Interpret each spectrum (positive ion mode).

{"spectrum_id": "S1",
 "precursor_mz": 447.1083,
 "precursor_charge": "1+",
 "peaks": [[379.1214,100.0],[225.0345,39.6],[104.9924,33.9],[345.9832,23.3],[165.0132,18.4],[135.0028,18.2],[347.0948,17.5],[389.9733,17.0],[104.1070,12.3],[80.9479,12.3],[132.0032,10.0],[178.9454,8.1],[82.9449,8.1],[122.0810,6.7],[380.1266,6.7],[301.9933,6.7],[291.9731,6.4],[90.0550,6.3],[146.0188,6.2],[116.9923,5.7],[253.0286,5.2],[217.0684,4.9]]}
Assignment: Low-mass fragments fit 122.0810 C4H12NO3+, 104.1070 C5H14NO+, 90.0550 C3H8NO2+. It comes off at 0.3 min.

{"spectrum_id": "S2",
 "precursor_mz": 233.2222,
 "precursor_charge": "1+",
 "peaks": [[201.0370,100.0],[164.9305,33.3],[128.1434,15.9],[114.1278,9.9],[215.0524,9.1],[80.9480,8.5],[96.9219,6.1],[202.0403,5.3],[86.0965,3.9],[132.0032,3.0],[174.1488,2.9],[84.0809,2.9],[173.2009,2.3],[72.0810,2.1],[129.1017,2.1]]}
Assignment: Low-mass fragments fit 128.1434 C8H18N+, 114.1278 C7H16N+. It comes off at 0.2 min.

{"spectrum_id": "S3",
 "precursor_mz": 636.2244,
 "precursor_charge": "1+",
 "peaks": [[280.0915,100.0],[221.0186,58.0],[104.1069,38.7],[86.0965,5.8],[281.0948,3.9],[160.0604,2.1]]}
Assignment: Low-mass fragments fit 104.1069 C5H14NO+, 86.0965 C5H12N+. It comes off at 0.3 min.

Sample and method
Source given for the study: environmental samples
Mass spectrometer: Q Exactive
Preparation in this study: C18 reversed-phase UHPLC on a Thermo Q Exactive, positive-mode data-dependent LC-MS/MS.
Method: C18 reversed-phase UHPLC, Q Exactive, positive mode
Data set: EMP 500 Metabolomics
